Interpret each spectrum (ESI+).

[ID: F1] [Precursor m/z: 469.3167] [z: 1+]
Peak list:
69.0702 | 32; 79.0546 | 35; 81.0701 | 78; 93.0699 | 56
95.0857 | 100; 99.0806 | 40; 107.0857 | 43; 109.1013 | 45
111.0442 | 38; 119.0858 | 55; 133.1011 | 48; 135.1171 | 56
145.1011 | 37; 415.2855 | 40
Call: Ion formula probably C26H45O7+. Another ion of the same compound would help confirm this. Estimated probability 0.83. Observed at 4.6 min.
Annotated peaks: m/z 69.0702 C5H9+; m/z 79.0546 C6H7+; m/z 81.0701 C6H9+; m/z 93.0699 C7H9+; m/z 95.0857 C7H11+; m/z 99.0806 C6H11O+; m/z 107.0857 C8H11+; m/z 109.1013 C8H13+; m/z 111.0442 C6H7O2+; m/z 119.0858 C9H11+; m/z 133.1011 C10H13+; m/z 135.1171 C10H15+; m/z 145.1011 C11H13+; m/z 415.2855 C26H39O4+ loss of 3 H2O

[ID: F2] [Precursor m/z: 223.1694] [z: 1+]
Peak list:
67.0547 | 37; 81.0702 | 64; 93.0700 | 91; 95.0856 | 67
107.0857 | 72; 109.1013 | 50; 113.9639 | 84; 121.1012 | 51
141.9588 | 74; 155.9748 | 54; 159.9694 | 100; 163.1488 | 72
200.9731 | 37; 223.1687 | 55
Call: The ion is C14H23O2+. Estimated probability 0.98. Observed at 4.6 min.
Annotated peaks: m/z 67.0547 C5H7+ loss of C9H16O2; m/z 81.0702 C6H9+ loss of C8H14O2; m/z 93.0700 C7H9+ loss of C7H14O2; m/z 95.0856 C7H11+ loss of C7H12O2; m/z 107.0857 C8H11+ loss of C6H12O2; m/z 109.1013 C8H13+ loss of C6H10O2; m/z 163.1488 C12H19+ loss of C2H4O2; m/z 223.1687 C14H23O2+ (precursor)

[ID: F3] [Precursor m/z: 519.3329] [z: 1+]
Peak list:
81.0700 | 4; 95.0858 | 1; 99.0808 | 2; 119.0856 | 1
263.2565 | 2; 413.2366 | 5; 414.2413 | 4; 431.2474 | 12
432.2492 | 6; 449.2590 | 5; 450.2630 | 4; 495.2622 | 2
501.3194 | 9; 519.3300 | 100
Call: Ion formula probably C30H47O7+. This scan alone may not settle the call. Estimated probability 0.72. Observed at 4.7 min.
Candidates for C30H46O7 [M+H]+, with the chance of each: Cucurbitacin F, CC(C)(O)C=CC(=O)C(C)(O)C1C(O)CC2(C)C3CC=C4C(CC(O)C(O)C4(C)C)C3(C)C(=O)CC12C: 0.26; other: 0.74
Annotated peaks: m/z 81.0700 C6H9+; m/z 95.0858 C7H11+; m/z 99.0808 C6H11O+; m/z 119.0856 C9H11+; m/z 414.2413 C25H34O5+•; m/z 432.2492 C25H36O6+•; m/z 450.2630 C25H38O7+•; m/z 501.3194 C30H45O6+ loss of H2O; m/z 519.3300 C30H47O7+ (precursor)

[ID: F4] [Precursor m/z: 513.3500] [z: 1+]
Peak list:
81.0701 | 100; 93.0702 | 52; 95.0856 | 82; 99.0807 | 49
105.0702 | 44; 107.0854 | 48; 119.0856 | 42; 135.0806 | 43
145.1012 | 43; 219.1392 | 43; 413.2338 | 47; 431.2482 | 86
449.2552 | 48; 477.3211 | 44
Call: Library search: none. No confident formula. Small ions: 145.1012 C11H13+, 119.0856 C9H11+, 107.0854 C8H11+, 105.0702 C8H9+, 95.0856 C7H11+, 93.0702 C7H9+, 81.0701 C6H9+. Observed at 4.7 min.

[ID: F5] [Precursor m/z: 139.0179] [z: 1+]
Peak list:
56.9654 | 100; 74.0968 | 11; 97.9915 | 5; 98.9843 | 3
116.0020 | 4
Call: Likely calcium adduct ion: CaC4H7N2O+. Estimated probability 0.81. Observed at 4.7 min.

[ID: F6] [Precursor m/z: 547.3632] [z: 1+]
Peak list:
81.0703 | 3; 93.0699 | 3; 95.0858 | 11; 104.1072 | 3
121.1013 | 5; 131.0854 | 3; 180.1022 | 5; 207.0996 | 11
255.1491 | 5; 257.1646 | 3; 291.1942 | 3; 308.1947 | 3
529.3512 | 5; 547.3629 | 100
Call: Ion formula probably C32H51O7+. Estimated probability 0.67. Observed at 4.7 min.
Annotated peaks: m/z 81.0703 C6H9+; m/z 93.0699 C7H9+; m/z 95.0858 C7H11+; m/z 131.0854 C10H11+; m/z 291.1942 C18H27O3+; m/z 529.3512 C32H49O6+ loss of H2O; m/z 547.3629 C32H51O7+ (precursor)

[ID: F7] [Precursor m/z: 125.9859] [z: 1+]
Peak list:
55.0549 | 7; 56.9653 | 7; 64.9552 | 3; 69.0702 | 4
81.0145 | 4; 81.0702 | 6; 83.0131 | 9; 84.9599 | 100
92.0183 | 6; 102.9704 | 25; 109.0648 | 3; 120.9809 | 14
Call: Likely calcium adduct ion: CaC3H4NO2+. Estimated probability 0.65. Observed at 4.7 min.

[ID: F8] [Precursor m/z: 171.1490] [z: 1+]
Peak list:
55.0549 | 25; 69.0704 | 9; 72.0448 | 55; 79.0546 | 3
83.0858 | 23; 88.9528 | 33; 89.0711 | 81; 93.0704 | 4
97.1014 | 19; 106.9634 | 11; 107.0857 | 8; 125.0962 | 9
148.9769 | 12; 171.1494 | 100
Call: C9H19N2O+; most likely C9H18N2O as [M+H]+. No structure assigned. Estimated probability 0.87. Observed at 4.7 min.
Candidates for C9H18N2O [M+H]+, with the chance of each: 3-Cyclohexyl-1,1-dimethylurea, CN(C)C(=O)NC1CCCCC1: 0.23; other: 0.77
Annotated peaks: m/z 55.0549 C4H7+ loss of C5H12N2O; m/z 69.0704 C5H9+ loss of C4H10N2O; m/z 72.0448 C3H6NO+ loss of C6H13N; m/z 79.0546 C6H7+ loss of C3H12N2O; m/z 83.0858 C6H11+ loss of C3H8N2O; m/z 89.0711 C3H9N2O+ loss of C6H10; m/z 93.0704 C7H9+ loss of C2H10N2O; m/z 97.1014 C7H13+ loss of C2H6N2O; m/z 107.0857 C8H11+ loss of CH8N2O; m/z 125.0962 C8H13O+ loss of CH6N2; m/z 171.1494 C9H19N2O+ (precursor)

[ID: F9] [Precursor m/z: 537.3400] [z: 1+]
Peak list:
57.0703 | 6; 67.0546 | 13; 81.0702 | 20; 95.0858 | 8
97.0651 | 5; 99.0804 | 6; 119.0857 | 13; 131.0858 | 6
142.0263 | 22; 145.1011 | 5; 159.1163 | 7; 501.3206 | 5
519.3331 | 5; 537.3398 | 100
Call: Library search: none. No confident formula. Neutral losses: 2 H2O to 501.3206. Small ions: 159.1163 C12H15+, 145.1011 C11H13+, 131.0858 C10H11+, 119.0857 C9H11+, 97.0651 C6H9O+, 95.0858 C7H11+, 81.0702 C6H9+, 67.0546 C5H7+, 57.0703 C4H9+. Observed at 4.7 min.

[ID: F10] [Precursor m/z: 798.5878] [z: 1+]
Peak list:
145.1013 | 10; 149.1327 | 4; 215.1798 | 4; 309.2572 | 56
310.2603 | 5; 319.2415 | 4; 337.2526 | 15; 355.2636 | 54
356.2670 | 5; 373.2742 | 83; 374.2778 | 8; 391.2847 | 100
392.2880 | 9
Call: Likely 12-Ketolithocholic acid, CC(CCC(=O)O)C1CCC2C3CCC4CC(O)CCC4(C)C3CC(=O)C12C or a close isomer (C24H38O4, [2M+NH4]+). Another ion of the same compound would help confirm this. Estimated probability 0.78. Observed at 4.7 min.
Annotated peaks: m/z 145.1013 C11H13+; m/z 149.1327 C11H17+; m/z 309.2572 C23H33+; m/z 319.2415 C24H31+; m/z 337.2526 C24H33O+; m/z 355.2636 C24H35O2+; m/z 373.2742 C24H37O3+; m/z 391.2847 C24H39O4+

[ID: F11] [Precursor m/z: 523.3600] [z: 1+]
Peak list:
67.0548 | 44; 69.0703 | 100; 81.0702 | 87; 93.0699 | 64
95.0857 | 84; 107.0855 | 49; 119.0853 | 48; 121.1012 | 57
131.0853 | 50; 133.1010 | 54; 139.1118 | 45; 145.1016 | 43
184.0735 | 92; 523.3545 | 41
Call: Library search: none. No confident formula. Small ions: 145.1016 C11H13+, 133.1010 C10H13+, 131.0853 C10H11+, 119.0853 C9H11+, 107.0855 C8H11+, 95.0857 C7H11+, 93.0699 C7H9+, 81.0702 C6H9+, 69.0703 C5H9+, 67.0548 C5H7+. Observed at 4.8 min.

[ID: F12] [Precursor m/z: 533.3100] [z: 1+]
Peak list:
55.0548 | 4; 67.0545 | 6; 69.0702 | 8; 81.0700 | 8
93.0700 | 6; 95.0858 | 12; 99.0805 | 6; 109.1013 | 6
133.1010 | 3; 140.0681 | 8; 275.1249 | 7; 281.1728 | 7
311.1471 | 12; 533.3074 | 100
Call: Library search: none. No confident formula. Small ions: 133.1010 C10H13+, 109.1013 C8H13+, 95.0858 C7H11+, 93.0700 C7H9+, 81.0700 C6H9+, 69.0702 C5H9+, 67.0545 C5H7+, 55.0548 C4H7+. Observed at 4.8 min.

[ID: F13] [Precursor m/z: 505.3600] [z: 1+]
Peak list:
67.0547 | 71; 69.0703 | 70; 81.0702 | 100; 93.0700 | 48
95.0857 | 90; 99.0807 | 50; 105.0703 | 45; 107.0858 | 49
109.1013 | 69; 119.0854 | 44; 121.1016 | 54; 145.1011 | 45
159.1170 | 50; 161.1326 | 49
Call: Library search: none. No confident formula. Small ions: 161.1326 C12H17+, 159.1170 C12H15+, 145.1011 C11H13+, 119.0854 C9H11+, 109.1013 C8H13+, 107.0858 C8H11+, 105.0703 C8H9+, 99.0807 C6H11O+, 95.0857 C7H11+, 93.0700 C7H9+, 81.0702 C6H9+, 69.0703 C5H9+, 67.0547 C5H7+. Observed at 4.8 min.

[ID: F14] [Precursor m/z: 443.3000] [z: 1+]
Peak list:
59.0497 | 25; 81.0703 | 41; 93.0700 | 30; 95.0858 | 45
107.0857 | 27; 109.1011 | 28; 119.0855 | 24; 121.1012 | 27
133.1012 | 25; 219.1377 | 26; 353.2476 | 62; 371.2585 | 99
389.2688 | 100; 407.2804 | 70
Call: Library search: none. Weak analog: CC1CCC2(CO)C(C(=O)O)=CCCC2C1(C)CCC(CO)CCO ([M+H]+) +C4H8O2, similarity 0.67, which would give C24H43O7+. Tentative formulas, best first: C24H43O7+ (100% of fragment height). If right, neutral C24H42O7, [M+H]+. Under C24H43O7+: peaks explained: 407.2804 C24H39O5+, 389.2688 C24H37O4+, 371.2585 C24H35O3+, 353.2476 C24H33O2+, 219.1377 C14H19O2+, 133.1012 C10H13+, 119.0855 C9H11+, 109.1011 C8H13+, 107.0857 C8H11+, 95.0858 C7H11+, 93.0700 C7H9+, 81.0703 C6H9+, 59.0497 C3H7O+. Neutral losses: 2 H2O to 407.2804, 3 H2O to 389.2688. Observed at 4.8 min.

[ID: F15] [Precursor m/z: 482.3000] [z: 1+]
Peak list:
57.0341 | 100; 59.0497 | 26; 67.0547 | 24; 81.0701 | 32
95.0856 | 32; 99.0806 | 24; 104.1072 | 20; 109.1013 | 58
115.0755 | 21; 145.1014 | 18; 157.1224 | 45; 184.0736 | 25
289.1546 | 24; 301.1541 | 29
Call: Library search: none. No confident formula. Small ions: 145.1014 C11H13+, 109.1013 C8H13+, 104.1072 C5H14NO+, 95.0856 C7H11+, 81.0701 C6H9+, 67.0547 C5H7+, 59.0497 C3H7O+, 57.0341 C3H5O+. Observed at 4.8 min.

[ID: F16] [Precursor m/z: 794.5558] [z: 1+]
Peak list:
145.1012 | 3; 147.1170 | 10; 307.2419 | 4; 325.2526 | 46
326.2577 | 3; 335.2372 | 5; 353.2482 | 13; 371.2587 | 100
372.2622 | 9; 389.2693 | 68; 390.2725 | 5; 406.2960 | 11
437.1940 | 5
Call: C48H76NO8+; most likely C24H36O4 as [2M+NH4]+. No structure assigned. Another ion of the same compound would help confirm this. Estimated probability 0.82. Observed at 4.8 min.
Annotated peaks: m/z 147.1170 C11H15+; m/z 325.2526 C23H33O+; m/z 335.2372 C24H31O+; m/z 353.2482 C24H33O2+; m/z 371.2587 C24H35O3+; m/z 389.2693 C24H37O4+; m/z 406.2960 C24H40NO4+; m/z 437.1940 C26H29O6+

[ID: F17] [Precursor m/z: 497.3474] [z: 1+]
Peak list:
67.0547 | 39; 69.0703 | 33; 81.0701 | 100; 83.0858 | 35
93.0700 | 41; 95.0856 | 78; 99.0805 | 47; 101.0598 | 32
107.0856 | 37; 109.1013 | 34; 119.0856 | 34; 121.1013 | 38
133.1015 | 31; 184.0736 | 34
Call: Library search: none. No confident formula. Small ions: 133.1015 C10H13+, 119.0856 C9H11+, 109.1013 C8H13+, 107.0856 C8H11+, 95.0856 C7H11+, 93.0700 C7H9+, 83.0858 C6H11+, 81.0701 C6H9+, 69.0703 C5H9+, 67.0547 C5H7+. Observed at 4.9 min.

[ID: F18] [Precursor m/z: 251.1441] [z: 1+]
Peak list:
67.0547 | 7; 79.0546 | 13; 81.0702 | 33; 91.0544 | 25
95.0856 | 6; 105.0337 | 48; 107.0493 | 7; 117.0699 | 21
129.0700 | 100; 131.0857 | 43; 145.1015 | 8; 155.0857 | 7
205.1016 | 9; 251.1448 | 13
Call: C18H19O+; most likely C18H18O as [M+H]+. No structure assigned. Estimated probability 0.89. Observed at 4.9 min.
Annotated peaks: m/z 67.0547 C5H7+ loss of C13H12O; m/z 79.0546 C6H7+ loss of C12H12O; m/z 81.0702 C6H9+ loss of C12H10O; m/z 91.0544 C7H7+ loss of C11H12O; m/z 95.0856 C7H11+ loss of C11H8O; m/z 105.0337 C7H5O+ loss of C11H14; m/z 107.0493 C7H7O+ loss of C11H12; m/z 117.0699 C9H9+ loss of C9H10O; m/z 129.0700 C10H9+ loss of C8H10O; m/z 131.0857 C10H11+ loss of C8H8O; m/z 145.1015 C11H13+ loss of C7H6O; m/z 155.0857 C12H11+ loss of C6H8O; m/z 205.1016 C16H13+ loss of C2H6O; m/z 251.1448 C18H19O+ (precursor)

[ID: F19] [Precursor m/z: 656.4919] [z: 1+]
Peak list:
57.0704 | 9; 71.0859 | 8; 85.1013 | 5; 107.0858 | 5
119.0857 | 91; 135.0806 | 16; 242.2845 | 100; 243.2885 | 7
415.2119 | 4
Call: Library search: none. Tentative formulas, best first: C37H70NO6S+ (84% of fragment height); C40H66NO6+ (86% of fragment height). Small ions: 119.0857 C9H11+, 107.0858 C8H11+, 85.1013 C6H13+, 71.0859 C5H11+, 57.0704 C4H9+. Observed at 4.9 min.

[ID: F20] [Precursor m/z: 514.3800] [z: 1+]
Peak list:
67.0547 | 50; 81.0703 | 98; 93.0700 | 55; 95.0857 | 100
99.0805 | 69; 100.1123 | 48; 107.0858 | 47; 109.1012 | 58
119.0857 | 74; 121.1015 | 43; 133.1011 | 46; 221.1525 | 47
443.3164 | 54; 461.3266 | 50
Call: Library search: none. No confident formula. Small ions: 133.1011 C10H13+, 119.0857 C9H11+, 109.1012 C8H13+, 107.0858 C8H11+, 100.1123 C6H14N+, 95.0857 C7H11+, 93.0700 C7H9+, 81.0703 C6H9+, 67.0547 C5H7+. Observed at 4.9 min.

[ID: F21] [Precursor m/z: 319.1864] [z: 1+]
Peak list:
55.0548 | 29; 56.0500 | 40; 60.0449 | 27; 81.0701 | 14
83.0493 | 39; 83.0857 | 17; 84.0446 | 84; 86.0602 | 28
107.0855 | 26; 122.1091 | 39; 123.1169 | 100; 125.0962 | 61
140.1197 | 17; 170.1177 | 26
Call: Ion formula probably C17H28NaO4+. This scan alone may not settle the call. Estimated probability 0.68. Observed at 4.9 min.
Annotated peaks: m/z 55.0548 C4H7+; m/z 81.0701 C6H9+; m/z 83.0493 C5H7O+; m/z 83.0857 C6H11+; m/z 107.0855 C8H11+; m/z 123.1169 C9H15+ loss of C8H13NaO4; m/z 125.0962 C8H13O+ loss of C9H15NaO3

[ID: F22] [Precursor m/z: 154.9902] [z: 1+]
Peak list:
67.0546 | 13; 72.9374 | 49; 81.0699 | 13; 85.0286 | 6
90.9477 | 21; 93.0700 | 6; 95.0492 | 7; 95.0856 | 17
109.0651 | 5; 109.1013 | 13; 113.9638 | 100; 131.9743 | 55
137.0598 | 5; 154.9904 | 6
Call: Likely iron adduct ion: FeC4H7N2O+. Estimated probability 0.96. Observed at 4.9 min.

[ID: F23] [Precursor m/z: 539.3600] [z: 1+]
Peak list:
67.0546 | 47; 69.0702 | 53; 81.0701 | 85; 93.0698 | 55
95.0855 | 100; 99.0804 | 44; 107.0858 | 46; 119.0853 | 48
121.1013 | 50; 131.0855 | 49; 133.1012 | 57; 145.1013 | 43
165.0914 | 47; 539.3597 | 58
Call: Ion formula probably C30H51O8+. This scan alone may not settle the call. Estimated probability 0.65. Observed at 4.9 min.
Annotated peaks: m/z 67.0546 C5H7+; m/z 69.0702 C5H9+; m/z 81.0701 C6H9+; m/z 93.0698 C7H9+; m/z 95.0855 C7H11+; m/z 99.0804 C6H11O+; m/z 107.0858 C8H11+; m/z 119.0853 C9H11+; m/z 131.0855 C10H11+; m/z 133.1012 C10H13+; m/z 145.1013 C11H13+; m/z 165.0914 C10H13O2+; m/z 539.3597 C30H51O8+ (precursor)

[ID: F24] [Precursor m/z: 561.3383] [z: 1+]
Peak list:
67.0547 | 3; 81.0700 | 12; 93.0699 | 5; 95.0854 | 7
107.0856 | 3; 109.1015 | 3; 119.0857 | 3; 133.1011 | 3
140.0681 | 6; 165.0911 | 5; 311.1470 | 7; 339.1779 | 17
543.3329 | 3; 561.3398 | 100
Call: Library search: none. Tentative formulas, best first: C27H49N2O10+ (90% of fragment height). Small ions: 133.1011 C10H13+, 119.0857 C9H11+, 109.1015 C8H13+, 107.0856 C8H11+, 95.0854 C7H11+, 93.0699 C7H9+, 81.0700 C6H9+, 67.0547 C5H7+. Observed at 4.9 min.

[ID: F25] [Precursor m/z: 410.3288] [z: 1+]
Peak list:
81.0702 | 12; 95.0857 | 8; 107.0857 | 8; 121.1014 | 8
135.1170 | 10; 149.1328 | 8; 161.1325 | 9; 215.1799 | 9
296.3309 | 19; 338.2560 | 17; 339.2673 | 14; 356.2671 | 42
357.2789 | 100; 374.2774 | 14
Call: Likely Deoxycholic acid, CC(CCC(=O)O)C1CCC2C3CCC4CC(O)CCC4(C)C3CC(O)C12C or a close isomer (C24H40O4, [M+NH4]+). Estimated probability 0.82. Observed at 5.0 min.
Candidates for C24H40O4 [M+NH4]+, with the chance of each: Deoxycholic acid, CC(CCC(=O)O)C1CCC2C3CCC4CC(O)CCC4(C)C3CC(O)C12C: 0.40; Hyodeoxycholic acid, CC(CCC(=O)O)C1CCC2C3CC(O)C4CC(O)CCC4(C)C3CCC12C: 0.08; ChenoDeoxyCholic acid, CC(CCC(=O)O)C1CCC2C3C(O)CC4CC(O)CCC4(C)C3CCC12C: 0.08; CC(CCC(=O)O)C1CCC2C3CCC4CC(O)CCC4(C)C3C(O)CC12C: 0.04; 11beta,12beta-Dihydroxy-5beta-cholan-24-oic Acid, CC(CCC(=O)O)C1CCC2C3CCC4CCCCC4(C)C3C(O)C(O)C12C: 0.04; other: 0.36
Annotated peaks: m/z 81.0702 C6H9+; m/z 95.0857 C7H11+; m/z 107.0857 C8H11+; m/z 135.1170 C10H15+; m/z 149.1328 C11H17+; m/z 161.1325 C12H17+; m/z 215.1799 C16H23+ loss of C8H21NO4; m/z 296.3309 C20H42N+ loss of C4H2O4; m/z 339.2673 C24H35O+ loss of H9NO3; m/z 357.2789 C24H37O2+ loss of 2 H2O + NH3

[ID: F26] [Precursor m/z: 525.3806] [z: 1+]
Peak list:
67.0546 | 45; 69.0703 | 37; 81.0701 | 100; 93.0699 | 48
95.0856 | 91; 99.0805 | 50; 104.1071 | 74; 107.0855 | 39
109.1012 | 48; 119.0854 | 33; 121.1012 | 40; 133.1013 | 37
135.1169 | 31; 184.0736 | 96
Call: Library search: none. No confident formula. Small ions: 135.1169 C10H15+, 133.1013 C10H13+, 119.0854 C9H11+, 109.1012 C8H13+, 107.0855 C8H11+, 104.1071 C5H14NO+, 95.0856 C7H11+, 93.0699 C7H9+, 81.0701 C6H9+, 69.0703 C5H9+, 67.0546 C5H7+. Observed at 5.0 min.

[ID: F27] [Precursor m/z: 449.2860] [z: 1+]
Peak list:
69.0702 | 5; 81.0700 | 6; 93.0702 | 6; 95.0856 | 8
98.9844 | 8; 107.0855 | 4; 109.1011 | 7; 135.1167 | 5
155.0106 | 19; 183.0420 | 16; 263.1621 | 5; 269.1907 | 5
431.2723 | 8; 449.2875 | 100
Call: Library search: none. Tentative formulas, best first: C24H42NaO6+ (90% of fragment height). Small ions: 135.1167 C10H15+, 109.1011 C8H13+, 107.0855 C8H11+, 95.0856 C7H11+, 93.0702 C7H9+, 81.0700 C6H9+, 69.0702 C5H9+. Observed at 5.0 min.

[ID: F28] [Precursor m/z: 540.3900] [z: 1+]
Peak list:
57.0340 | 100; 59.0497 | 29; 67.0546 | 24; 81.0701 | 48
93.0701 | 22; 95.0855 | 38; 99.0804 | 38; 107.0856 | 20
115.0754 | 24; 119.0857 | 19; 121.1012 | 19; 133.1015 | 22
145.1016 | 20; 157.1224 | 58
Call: C30H54NO7+; most likely C30H50O7 as [M+NH4]+. No structure assigned. This scan alone may not settle the call. Estimated probability 0.88. Observed at 5.0 min.
Annotated peaks: m/z 57.0340 C3H5O+; m/z 59.0497 C3H7O+; m/z 67.0546 C5H7+; m/z 81.0701 C6H9+; m/z 93.0701 C7H9+; m/z 95.0855 C7H11+; m/z 99.0804 C6H11O+; m/z 107.0856 C8H11+; m/z 115.0754 C6H11O2+; m/z 119.0857 C9H11+; m/z 133.1015 C10H13+; m/z 145.1016 C11H13+; m/z 157.1224 C9H17O2+

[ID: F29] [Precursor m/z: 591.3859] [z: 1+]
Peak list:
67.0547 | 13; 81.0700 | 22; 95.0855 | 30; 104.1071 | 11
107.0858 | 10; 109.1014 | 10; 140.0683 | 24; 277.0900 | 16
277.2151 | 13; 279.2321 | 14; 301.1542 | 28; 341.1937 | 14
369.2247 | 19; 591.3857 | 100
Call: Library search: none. No confident formula. Small ions: 109.1014 C8H13+, 107.0858 C8H11+, 104.1071 C5H14NO+, 95.0855 C7H11+, 81.0700 C6H9+, 67.0547 C5H7+. Observed at 5.0 min.

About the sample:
Instrument: Q Exactive
Method: C18 positive ESI, Q Exactive
Run type: blank
Project: Amerindians UrbanizationGradient
